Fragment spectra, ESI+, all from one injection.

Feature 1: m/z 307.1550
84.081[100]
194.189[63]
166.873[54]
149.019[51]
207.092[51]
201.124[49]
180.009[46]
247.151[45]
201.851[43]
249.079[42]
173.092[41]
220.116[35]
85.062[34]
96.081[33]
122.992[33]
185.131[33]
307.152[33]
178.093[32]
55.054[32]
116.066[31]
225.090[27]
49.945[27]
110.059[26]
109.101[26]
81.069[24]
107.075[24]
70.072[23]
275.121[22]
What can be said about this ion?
Fragments with one fitting formula: 109.101 C8H13+, 96.081 C6H10N+, 84.081 C5H10N+, 81.069 C6H9+, 55.054 C4H7+. Possible markers: 84.081 (lysine or pipecolate immonium). Formula: undetermined. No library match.

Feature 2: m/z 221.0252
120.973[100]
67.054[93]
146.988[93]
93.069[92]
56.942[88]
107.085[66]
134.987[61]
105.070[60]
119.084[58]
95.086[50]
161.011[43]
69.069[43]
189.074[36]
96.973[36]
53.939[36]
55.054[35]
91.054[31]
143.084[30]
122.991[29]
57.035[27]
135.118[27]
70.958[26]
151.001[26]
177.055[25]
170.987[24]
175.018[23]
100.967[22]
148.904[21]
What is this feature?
Fragments with one fitting formula: 91.054 C7H7+, 67.054 C5H7+. Possible markers: 91.054 (benzyl or tropylium). Formula: undetermined. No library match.

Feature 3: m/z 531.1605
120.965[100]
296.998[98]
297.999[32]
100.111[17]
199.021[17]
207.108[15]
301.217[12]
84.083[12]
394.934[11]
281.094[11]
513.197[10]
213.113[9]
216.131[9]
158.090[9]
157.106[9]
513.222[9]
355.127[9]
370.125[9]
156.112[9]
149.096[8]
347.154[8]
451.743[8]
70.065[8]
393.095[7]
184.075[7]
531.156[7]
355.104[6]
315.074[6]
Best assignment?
Fragments with one fitting formula: 100.111 C6H14N+, 70.065 C4H8N+. Formula: undetermined. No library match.

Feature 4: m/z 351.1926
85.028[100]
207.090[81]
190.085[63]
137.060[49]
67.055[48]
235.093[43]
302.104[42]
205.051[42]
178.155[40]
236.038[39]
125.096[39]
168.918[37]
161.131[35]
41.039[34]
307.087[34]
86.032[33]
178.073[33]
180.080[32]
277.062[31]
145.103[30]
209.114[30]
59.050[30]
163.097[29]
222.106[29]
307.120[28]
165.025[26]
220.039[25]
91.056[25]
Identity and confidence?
Fragments with one fitting formula: 125.096 C8H13O+, 85.028 C4H5O2+, 41.039 C3H5+. Formula: undetermined. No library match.

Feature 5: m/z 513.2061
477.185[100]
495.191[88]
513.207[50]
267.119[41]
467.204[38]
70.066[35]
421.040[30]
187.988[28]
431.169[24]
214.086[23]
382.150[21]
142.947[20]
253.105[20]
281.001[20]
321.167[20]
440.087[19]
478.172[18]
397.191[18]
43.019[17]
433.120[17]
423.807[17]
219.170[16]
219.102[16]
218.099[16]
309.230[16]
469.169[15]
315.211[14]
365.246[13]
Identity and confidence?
Neutral losses: 2 H2O to 477.185. Fragments with one fitting formula: 70.066 C4H8N+, 43.019 C2H3O+. Possible markers: 70.066 (proline immonium). Formula: undetermined. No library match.

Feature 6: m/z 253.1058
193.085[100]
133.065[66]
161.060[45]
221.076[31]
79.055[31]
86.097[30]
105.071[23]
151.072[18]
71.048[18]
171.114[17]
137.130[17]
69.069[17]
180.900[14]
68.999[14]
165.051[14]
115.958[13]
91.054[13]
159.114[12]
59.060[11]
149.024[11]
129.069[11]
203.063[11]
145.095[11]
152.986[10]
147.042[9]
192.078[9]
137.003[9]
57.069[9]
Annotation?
Neutral losses: C2H4O2 to 193.085, C6H10O5 to 91.054. Fragments with one fitting formula: 129.069 C10H9+, 91.054 C7H7+, 86.097 C5H12N+, 79.055 C6H7+, 69.069 C5H9+, 59.060 C2H7N2+, 57.069 C4H9+. Possible markers: 86.097 (leucine or isoleucine immonium). Formula: undetermined. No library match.

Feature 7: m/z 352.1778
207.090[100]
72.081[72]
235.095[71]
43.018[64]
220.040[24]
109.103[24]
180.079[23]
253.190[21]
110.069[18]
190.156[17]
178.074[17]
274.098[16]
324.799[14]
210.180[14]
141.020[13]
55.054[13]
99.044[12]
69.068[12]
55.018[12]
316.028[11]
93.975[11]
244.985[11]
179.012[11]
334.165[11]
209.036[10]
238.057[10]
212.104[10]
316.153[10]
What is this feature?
Fragments with one fitting formula: 72.081 C4H10N+, 55.054 C4H7+, 55.018 C3H3O+, 43.018 C2H3O+. Ranked ion formulas (unconfirmed): C17H27N3O3P+ 0.11. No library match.

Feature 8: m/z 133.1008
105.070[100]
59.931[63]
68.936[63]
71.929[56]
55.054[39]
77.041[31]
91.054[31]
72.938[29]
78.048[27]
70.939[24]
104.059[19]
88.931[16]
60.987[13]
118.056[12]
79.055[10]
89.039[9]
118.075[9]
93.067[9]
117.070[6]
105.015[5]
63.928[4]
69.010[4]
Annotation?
Ion formula C10H13+; adduct and structure open. Much of the strong signal is not assigned to this ion.

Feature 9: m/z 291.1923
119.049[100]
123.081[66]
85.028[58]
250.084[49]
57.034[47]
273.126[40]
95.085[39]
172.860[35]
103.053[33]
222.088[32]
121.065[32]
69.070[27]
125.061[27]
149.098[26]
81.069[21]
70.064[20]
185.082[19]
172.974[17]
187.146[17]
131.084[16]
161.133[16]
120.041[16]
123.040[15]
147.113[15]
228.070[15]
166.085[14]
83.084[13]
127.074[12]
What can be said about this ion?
Fragments with one fitting formula: 147.113 C6H15N2O2+, 95.085 C7H11+, 85.028 C4H5O2+, 70.064 C4H8N+, 69.070 C5H9+. Possible markers: 70.064 (proline immonium). Formula: undetermined. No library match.

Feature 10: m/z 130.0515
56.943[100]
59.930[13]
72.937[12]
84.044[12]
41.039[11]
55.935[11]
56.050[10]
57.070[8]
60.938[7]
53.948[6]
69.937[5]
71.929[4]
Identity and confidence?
Fragments with one fitting formula: 84.044 C4H6NO+, 56.050 C3H6N+. Formula: undetermined. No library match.

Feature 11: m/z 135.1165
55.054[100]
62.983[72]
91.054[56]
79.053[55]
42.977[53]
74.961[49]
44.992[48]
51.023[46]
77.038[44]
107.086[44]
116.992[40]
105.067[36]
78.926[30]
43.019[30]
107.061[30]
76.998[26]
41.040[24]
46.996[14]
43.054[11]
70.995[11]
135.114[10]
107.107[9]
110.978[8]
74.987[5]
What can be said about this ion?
Ion formula C10H15+; adduct and structure open. Much of the strong signal is not assigned to this ion.

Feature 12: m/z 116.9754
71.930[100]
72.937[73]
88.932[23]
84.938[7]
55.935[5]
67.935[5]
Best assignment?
Reads as inorganic or metal-containing ion. Estimated probability 0.80.

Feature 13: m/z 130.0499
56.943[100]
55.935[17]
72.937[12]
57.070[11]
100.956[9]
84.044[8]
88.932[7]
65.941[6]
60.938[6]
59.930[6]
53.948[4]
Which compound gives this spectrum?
Ion formula probably C5H8NO3+. The call may need more than this one scan. Much of the strong signal is not assigned to this ion.

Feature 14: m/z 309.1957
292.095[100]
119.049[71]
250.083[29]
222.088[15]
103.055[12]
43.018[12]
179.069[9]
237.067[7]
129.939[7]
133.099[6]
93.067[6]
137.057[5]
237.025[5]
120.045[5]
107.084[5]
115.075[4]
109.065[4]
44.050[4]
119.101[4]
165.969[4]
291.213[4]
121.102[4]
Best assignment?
Fragments with one fitting formula: 103.055 C8H7+, 43.018 C2H3O+. Formula: undetermined. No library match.

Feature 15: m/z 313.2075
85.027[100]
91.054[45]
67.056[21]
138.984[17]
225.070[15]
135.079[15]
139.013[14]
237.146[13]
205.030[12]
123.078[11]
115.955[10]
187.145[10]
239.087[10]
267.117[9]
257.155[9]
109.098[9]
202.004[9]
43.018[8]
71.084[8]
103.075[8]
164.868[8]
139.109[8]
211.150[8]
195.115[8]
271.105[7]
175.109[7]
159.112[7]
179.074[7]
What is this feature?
Fragments with one fitting formula: 103.075 C5H11O2+, 91.054 C7H7+, 43.018 C2H3O+. Possible markers: 91.054 (benzyl or tropylium). Formula: undetermined. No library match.

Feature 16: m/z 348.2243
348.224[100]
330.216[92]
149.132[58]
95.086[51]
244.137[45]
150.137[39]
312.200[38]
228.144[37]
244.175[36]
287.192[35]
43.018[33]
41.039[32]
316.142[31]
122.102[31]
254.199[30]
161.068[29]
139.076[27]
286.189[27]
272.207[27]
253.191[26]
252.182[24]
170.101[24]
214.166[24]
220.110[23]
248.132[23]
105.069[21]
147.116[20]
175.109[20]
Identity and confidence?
Fragments with one fitting formula: 149.132 C11H17+, 147.116 C11H15+, 139.076 C8H11O2+, 95.086 C7H11+, 43.018 C2H3O+, 41.039 C3H5+. Ranked ion formulas (unconfirmed): C17H31N3NaO3+ 0.09. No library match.

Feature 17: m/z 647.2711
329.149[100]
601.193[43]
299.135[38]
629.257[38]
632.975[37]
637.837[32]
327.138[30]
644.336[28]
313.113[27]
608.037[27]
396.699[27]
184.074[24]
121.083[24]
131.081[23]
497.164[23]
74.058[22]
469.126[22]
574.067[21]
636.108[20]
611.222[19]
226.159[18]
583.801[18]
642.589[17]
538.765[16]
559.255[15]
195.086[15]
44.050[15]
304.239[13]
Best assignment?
Fragments with one fitting formula: 131.081 C5H11N2O2+, 44.050 C2H6N+. Formula: undetermined. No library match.

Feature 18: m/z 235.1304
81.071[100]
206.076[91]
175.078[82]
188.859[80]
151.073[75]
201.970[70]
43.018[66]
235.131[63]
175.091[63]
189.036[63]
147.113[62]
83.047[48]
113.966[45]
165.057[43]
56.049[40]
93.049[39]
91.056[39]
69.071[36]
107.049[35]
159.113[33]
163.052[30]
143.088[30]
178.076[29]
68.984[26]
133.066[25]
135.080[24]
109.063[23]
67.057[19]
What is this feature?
Fragments with one fitting formula: 159.113 C7H15N2O2+, 147.113 C6H15N2O2+, 56.049 C3H6N+, 43.018 C2H3O+. Formula: undetermined. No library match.

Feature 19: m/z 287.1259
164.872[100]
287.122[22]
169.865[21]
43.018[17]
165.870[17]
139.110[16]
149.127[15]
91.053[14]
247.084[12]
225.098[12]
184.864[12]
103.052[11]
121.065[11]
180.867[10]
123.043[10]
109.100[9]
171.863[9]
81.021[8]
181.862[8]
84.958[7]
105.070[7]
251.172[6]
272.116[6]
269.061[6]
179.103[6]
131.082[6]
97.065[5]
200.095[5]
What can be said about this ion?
Fragments with one fitting formula: 105.070 C8H9+, 97.065 C6H9O+, 91.053 C7H7+, 43.018 C2H3O+. Formula: undetermined. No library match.

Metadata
Sample origin: Homo sapiens
Acquired on: 6545 Q-TOF LC/MS
Title: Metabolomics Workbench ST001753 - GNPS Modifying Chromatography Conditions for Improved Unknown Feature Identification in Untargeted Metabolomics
